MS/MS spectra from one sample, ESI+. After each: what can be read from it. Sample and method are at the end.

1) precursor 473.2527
455.2412 42 C27H35O6+ loss of H2O
437.2288 9
419.2223 5 C27H31O4+ loss of 3 H2O
365.2473 7 C25H33O2+ loss of C2H4O5
343.1913 8
315.1948 6 C20H27O3+ loss of C7H10O4
301.1792 5 C19H25O3+ loss of C8H12O4
283.1321 100 C18H19O3+ loss of C9H18O4
269.1160 11 C17H17O3+
257.1526 9 C17H21O2+
255.1376 14 C17H19O2+
239.1430 5 C17H19O+
211.1475 5 C16H19+
163.0750 6 C10H11O2+
123.1168 6 C9H15+
95.0493 62 C6H7O+
67.0547 54 C5H7+
65.0390 7 C5H5+
-> Likely formula C27H36O7 ([M+H]+, ion C27H37O7+). Elutes at 10.6 min.

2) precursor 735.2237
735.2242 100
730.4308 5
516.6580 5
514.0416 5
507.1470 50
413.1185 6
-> Formula: undetermined. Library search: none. Elutes at 10.8 min.

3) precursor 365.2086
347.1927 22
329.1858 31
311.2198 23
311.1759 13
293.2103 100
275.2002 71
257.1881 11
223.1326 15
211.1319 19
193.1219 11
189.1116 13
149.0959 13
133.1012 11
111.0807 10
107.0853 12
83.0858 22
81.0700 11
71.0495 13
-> Fragments with one fitting formula: 149.0959 C10H13O+, 133.1012 C10H13+, 111.0807 C7H11O+, 107.0853 C8H11+, 83.0858 C6H11+, 81.0700 C6H9+. Formula: undetermined. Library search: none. Elutes at 10.8 min.

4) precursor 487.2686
487.2685 58 C28H39O7+ precursor
469.2580 14 C28H37O6+ loss of H2O
451.2475 5 C28H35O5+ loss of 2 H2O
315.1581 100 C19H23O4+ loss of C9H16O3
299.1642 3
297.1476 12 C19H21O3+ loss of C9H18O4
269.1521 7
215.1434 3
213.1268 9 C15H17O+
147.1165 4
145.1011 6 C11H13+
123.1167 4 C9H15+
109.1011 3
107.0855 6 C8H11+
95.0859 3
95.0493 57 C6H7O+
67.0547 50 C5H7+
65.0389 8 C5H5+
-> Likely formula C28H38O7 ([M+H]+, ion C28H39O7+). Elutes at 10.8 min.

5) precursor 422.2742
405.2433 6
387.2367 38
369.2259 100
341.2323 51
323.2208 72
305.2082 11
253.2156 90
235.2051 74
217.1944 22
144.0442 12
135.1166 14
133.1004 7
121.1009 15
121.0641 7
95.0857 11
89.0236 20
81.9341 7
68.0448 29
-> Precursor loses H2O + NH3 to 387.2367. Ranked ion formulas (unconfirmed): C20H40NO8+ 0.70. If right, neutral C20H36O8, [M+NH4]+. Assuming C20H40NO8+: main product ions: 387.2367 C20H35O7+, 369.2259 C20H33O6+, 341.2323 C19H33O5+, 323.2208 C19H31O4+, 253.2156 C16H29O2+, 217.1944 C16H25+, 135.1166 C10H15+, 133.1004 C10H13+, 121.1009 C9H13+, 121.0641 C8H9O+, 95.0857 C7H11+, 89.0236 C3H5O3+. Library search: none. Elutes at 10.8 min.

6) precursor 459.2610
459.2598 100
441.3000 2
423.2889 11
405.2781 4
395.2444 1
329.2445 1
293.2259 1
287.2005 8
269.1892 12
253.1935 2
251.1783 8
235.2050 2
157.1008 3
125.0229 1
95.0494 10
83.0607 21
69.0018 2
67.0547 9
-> Fragments with one fitting formula: 157.1008 C12H13+, 125.0229 C6H5O3+, 95.0494 C6H7O+, 83.0607 C4H7N2+. Formula: undetermined. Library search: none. Elutes at 10.9 min.

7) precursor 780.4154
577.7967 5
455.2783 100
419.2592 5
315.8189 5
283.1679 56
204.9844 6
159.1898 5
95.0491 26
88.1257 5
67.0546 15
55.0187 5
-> Fragments with one fitting formula: 95.0491 C6H7O+, 67.0546 C5H7+. Formula: undetermined. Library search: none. Elutes at 10.9 min.

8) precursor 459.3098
459.3093 77 C28H43O5+ precursor
441.2965 14
423.2885 49 C28H39O3+ loss of 2 H2O
405.2774 27 C28H37O2+ loss of 3 H2O
311.2367 11 C22H31O+ loss of C6H12O4
293.2271 11
287.1996 66 C19H27O2+ loss of C9H16O3
269.1891 100 C19H25O+ loss of C9H18O4
253.1950 14 C19H25+
251.1787 48 C19H23+
209.1317 11 C16H17+
183.1168 8 C14H15+
157.1007 16 C12H13+
155.0850 9 C12H11+
95.0493 76 C6H7O+
67.8877 11
67.0547 69 C5H7+
65.0390 11 C5H5+
-> Tentatively Sominone, CC1=C(CO)C(=O)OC(C(C)C2CCC3C4CC=C5CC(O)CC(O)C5(C)C4CCC23C)C1 or a related isomer (C28H42O5, [M+H]+). Elutes at 10.9 min.
Candidates for C28H42O5 [M+H]+, with the chance of each: 27% Sominone, CC1=C(CO)C(=O)OC(C(C)C2CCC3C4CC=C5CC(O)CC(O)C5(C)C4CCC23C)C1; 73% something else

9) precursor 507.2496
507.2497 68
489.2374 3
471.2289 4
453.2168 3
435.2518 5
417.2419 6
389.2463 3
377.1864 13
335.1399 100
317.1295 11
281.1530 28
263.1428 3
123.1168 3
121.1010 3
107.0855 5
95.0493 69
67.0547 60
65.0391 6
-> Fragments with one fitting formula: 107.0855 C8H11+, 95.0493 C6H7O+. Formula: undetermined. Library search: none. Elutes at 11.2 min.

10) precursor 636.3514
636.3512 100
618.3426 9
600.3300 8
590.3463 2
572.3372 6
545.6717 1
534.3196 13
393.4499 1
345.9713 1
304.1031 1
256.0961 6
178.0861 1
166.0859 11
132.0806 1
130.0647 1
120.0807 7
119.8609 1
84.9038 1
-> Precursor loses H2O to 618.3426, 2 H2O to 600.3300, CH2O2 to 590.3463. Ranked ion formulas (unconfirmed): C37H50NO8+ 0.88. Assuming C37H50NO8+: main product ions: 618.3426 C37H48NO7+, 600.3300 C37H46NO6+, 590.3463 C36H48NO6+, 572.3372 C36H46NO5+, 534.3196 C33H44NO5+, 304.1031 C12H18NO8+, 256.0961 C15H14NO3+, 178.0861 C10H12NO2+, 166.0859 C9H12NO2+, 132.0806 C9H10N+, 130.0647 C9H8N+, 120.0807 C8H10N+. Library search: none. Elutes at 11.2 min.

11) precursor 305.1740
305.1741 100 C18H25O4+ precursor
287.1633 29 C18H23O3+ loss of H2O
269.1533 2
259.1666 5
245.1526 5 C16H21O2+ loss of C2H4O2
241.1572 5
231.1373 72 C15H19O2+ loss of C3H6O2
191.0697 9 C11H11O3+ loss of C7H14O
189.0903 2
188.0338 69
149.0594 12 C9H9O2+ loss of C9H16O2
147.0800 2
137.0956 2
133.0644 4 C9H9O+ loss of C9H16O3
119.0857 3
109.0648 3 C7H9O+ loss of C11H16O3
95.0857 2
57.0342 4 C3H5O+
-> Likely formula C18H24O4 ([M+H]+, ion C18H25O4+). Elutes at 11.2 min.

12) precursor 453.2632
453.2626 28 C28H37O5+ precursor
435.3314 4
435.2522 11 C28H35O4+ loss of H2O
417.2404 5
281.1529 100 C19H21O2+ loss of C9H16O3
263.1431 2
187.0755 4
171.0795 3
153.0906 3
133.1013 3
123.1168 3
123.0803 3
121.1012 3
107.0856 5 C8H11+
97.0286 3
95.0493 57 C6H7O+
67.0547 47 C5H7+
65.0390 5 C5H5+
-> Ion formula probably C28H37O5+. Elutes at 11.3 min.
Candidates, with the chance of each: 30% Withanone, CC1=C(C)C(=O)OC(C(C)C2(O)CCC3C4C5OC5C5(O)CC=CC(=O)C5(C)C4CCC32C)C1 as [M+H-H2O]+; 5% CC1=C(C)C(=O)OC(C(C)C2CC=C3C4CC5OC56C(O)C=CC(=O)C6(C)C4CCC32C)C1 as [M+H]+; 3% CC1=C(C)C(=O)OC(C(C)C2(O)CCC3C4C(O)C5OC56CC=CC(=O)C6(C)C4CCC32C)C1 as [M+H-H2O]+; 62% something else

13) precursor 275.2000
275.1997 100 C18H27O2+ precursor
257.1891 12 C18H25O+ loss of H2O
257.1064 5
247.2048 5 C17H27O+ loss of CO
239.1786 5 C18H23+ loss of 2 H2O
229.1942 4 C17H25+ loss of CH2O2
163.1110 3 C11H15O+ loss of C7H12O
158.0595 13
149.0956 5 C10H13O+ loss of C8H14O
147.1165 7 C11H15+ loss of C7H12O2
145.1006 4 C11H13+ loss of C7H14O2
135.1165 4 C10H15+ loss of C8H12O2
133.1009 7 C10H13+ loss of C8H14O2
131.0854 3 C10H11+ loss of C8H16O2
121.1011 7 C9H13+ loss of C9H14O2
119.0854 4 C9H11+ loss of C9H16O2
95.0856 3 C7H11+ loss of C11H16O2
81.0702 3 C6H9+ loss of C12H18O2
-> Ion formula C18H27O2+; adduct and structure open. Possibly formed in the source. Elutes at 11.5 min.

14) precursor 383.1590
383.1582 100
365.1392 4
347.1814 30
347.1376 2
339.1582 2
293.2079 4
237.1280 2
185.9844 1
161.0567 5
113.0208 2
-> Ion formula probably C18H29ClNaO5+. This scan alone may not settle the call. Elutes at 11.6 min.

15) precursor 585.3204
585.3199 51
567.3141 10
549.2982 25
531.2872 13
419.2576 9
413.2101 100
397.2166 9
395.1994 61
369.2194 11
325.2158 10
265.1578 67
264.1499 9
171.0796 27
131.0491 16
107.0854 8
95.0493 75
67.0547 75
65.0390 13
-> Fragments with one fitting formula: 107.0854 C8H11+, 95.0493 C6H7O+. Formula: undetermined. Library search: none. Elutes at 11.6 min.

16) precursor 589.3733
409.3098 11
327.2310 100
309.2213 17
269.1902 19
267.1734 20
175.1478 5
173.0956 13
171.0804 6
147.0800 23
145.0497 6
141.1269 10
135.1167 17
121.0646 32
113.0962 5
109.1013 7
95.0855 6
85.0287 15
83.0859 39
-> Precursor loses C6H12O6 to 409.3098. Ranked ion formulas (unconfirmed): C34H53O8+ 0.56. If right, neutral C34H52O8, [M+H]+. Assuming C34H53O8+: main product ions: 409.3098 C28H41O2+, 327.2310 C22H31O2+, 309.2213 C22H29O+, 269.1902 C19H25O+, 267.1734 C19H23O+, 175.1478 C13H19+, 173.0956 C12H13O+, 171.0804 C12H11O+, 147.0800 C10H11O+, 145.0497 C6H9O4+, 141.1269 C9H17O+, 135.1167 C10H15+, 121.0646 C8H9O+, 113.0962 C7H13O+, 109.1013 C8H13+, 95.0855 C7H11+, 85.0287 C4H5O2+, 83.0859 C6H11+. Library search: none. Elutes at 11.6 min.

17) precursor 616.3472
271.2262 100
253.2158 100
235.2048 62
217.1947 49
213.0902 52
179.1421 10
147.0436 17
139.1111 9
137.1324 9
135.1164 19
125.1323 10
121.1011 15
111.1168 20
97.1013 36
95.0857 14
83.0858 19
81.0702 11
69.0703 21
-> Ranked ion formulas (unconfirmed): C34H50NO9+ 0.77. Assuming C34H50NO9+: peaks explained: 271.2262 C16H31O3+, 253.2158 C16H29O2+, 235.2048 C16H27O+, 217.1947 C16H25+, 213.0902 C14H13O2+, 179.1421 C12H19O+, 147.0436 C9H7O2+, 139.1111 C9H15O+, 137.1324 C10H17+, 135.1164 C10H15+, 125.1323 C9H17+, 121.1011 C9H13+, 111.1168 C8H15+, 97.1013 C7H13+, 95.0857 C7H11+, 83.0858 C6H11+, 81.0702 C6H9+, 69.0703 C5H9+. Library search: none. Elutes at 11.8 min.

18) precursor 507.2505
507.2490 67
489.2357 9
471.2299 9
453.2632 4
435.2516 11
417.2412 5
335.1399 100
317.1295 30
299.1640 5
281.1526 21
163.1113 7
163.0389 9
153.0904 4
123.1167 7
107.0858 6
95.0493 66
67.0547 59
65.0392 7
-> Fragments with one fitting formula: 163.1113 C11H15O+, 123.1167 C9H15+, 107.0858 C8H11+, 95.0493 C6H7O+. Formula: undetermined. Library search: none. Elutes at 11.8 min.

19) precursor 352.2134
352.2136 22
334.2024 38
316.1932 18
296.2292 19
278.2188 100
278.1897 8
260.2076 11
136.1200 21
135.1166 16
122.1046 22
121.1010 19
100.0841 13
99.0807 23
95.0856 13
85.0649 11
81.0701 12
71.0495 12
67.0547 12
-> Precursor loses H2O to 334.2024, 2 H2O to 316.1932. Fragments with one fitting formula: 135.1166 C10H15+, 121.1010 C9H13+, 99.0807 C6H11O+, 95.0856 C7H11+, 85.0649 C5H9O+, 81.0701 C6H9+, 71.0495 C4H7O+. Formula: undetermined. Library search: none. Elutes at 12.0 min.

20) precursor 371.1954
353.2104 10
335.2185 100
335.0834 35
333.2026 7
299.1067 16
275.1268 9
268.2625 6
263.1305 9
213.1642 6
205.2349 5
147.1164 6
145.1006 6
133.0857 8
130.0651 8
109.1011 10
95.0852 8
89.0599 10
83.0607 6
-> Precursor loses HCl to 335.2185. Fragments with one fitting formula: 147.1164 C11H15+, 145.1006 C11H13+, 133.0857 C6H13O3+, 130.0651 C9H8N+, 109.1011 C8H13+, 95.0852 C7H11+, 89.0599 C4H9O2+, 83.0607 C4H7N2+. Formula: undetermined. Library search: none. Elutes at 12.0 min.

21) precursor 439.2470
439.2457 24 C27H35O5+ precursor
421.2353 15
403.2256 8 C27H31O3+ loss of 2 H2O
385.2134 3
269.1533 2
267.1372 100 C18H19O2+ loss of C9H16O3
249.1262 2
173.0590 4 C11H9O2+
133.1010 14 C10H13+
107.0854 4 C8H11+
95.0493 46 C6H7O+
67.9404 5
67.0547 38 C5H7+
65.0390 4 C5H5+
-> Likely formula C27H34O5 ([M+H]+, ion C27H35O5+). Elutes at 12.1 min.
Candidates for C27H34O5 [M+H]+, with the chance of each: 20% CC1=C(CO)C(=O)OC(C(C)C2CCC3C4CC(=O)c5cccc(O)c5C4CCC23C)C1 (in silico); 80% something else

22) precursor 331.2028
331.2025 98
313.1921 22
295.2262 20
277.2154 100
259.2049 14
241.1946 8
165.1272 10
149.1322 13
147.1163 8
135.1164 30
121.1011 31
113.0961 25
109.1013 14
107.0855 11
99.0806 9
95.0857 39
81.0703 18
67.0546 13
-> Precursor loses H2O to 313.1921, HCl to 295.2262. Fragments with one fitting formula: 165.1272 C11H17O+, 149.1322 C11H17+, 147.1163 C11H15+, 135.1164 C10H15+, 121.1011 C9H13+, 113.0961 C7H13O+, 109.1013 C8H13+, 107.0855 C8H11+, 99.0806 C6H11O+, 95.0857 C7H11+. Formula: undetermined. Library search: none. Elutes at 12.1 min.

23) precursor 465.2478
465.2451 6 C25H37O8+ precursor
285.2053 15 C16H29O4+ loss of C9H8O4
267.1945 40 C16H27O3+ loss of C9H10O5
249.1842 100 C16H25O2+
231.1735 6 C16H23O+
213.1640 3
181.0491 17 C9H9O4+
163.0387 38 C9H7O3+
137.0963 3
135.1168 3
133.1012 3
121.1010 8 C9H13+
-> Ion formula probably C25H37O8+. Elutes at 12.2 min.

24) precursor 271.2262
253.2157 36 C16H29O2+ loss of H2O
235.2054 52 C16H27O+ loss of 2 H2O
217.1943 45 C16H25+ loss of 3 H2O
161.1321 13
147.1167 13 C11H15+ loss of C5H16O3
135.1164 25 C10H15+ loss of C6H16O3
133.1009 16 C10H13+ loss of C6H18O3
123.1165 14 C9H15+ loss of C7H16O3
121.1012 25 C9H13+ loss of C7H18O3
111.1167 25 C8H15+ loss of C8H16O3
109.1011 17 C8H13+ loss of C8H18O3
97.1013 57 C7H13+ loss of C9H18O3
95.0857 26 C7H11+ loss of C9H20O3
83.0859 38 C6H11+ loss of C10H20O3
81.0703 24 C6H9+ loss of C10H22O3
72.0448 100
69.0703 36 C5H9+
67.9021 17
-> Ion formula C16H31O3+; adduct and structure open. Elutes at 12.5 min.

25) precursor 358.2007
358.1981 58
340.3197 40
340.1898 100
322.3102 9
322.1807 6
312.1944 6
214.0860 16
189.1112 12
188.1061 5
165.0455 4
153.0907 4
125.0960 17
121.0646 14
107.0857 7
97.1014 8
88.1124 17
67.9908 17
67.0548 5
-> Precursor loses H2O to 340.1898. Fragments with one fitting formula: 125.0960 C8H13O+, 121.0646 C8H9O+, 107.0857 C8H11+, 97.1014 C7H13+, 88.1124 C5H14N+. Formula: undetermined. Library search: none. Elutes at 12.5 min.

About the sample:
Sample origin: Solanum caavurana
Mass spectrometer: Q Exactive Plus
Preparation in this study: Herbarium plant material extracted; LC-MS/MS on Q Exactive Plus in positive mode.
Method: positive mode, Q Exactive Plus
Material: herbarium plant specimen
Data set: RFA Herbarium Solanum samples 2018
MassIVE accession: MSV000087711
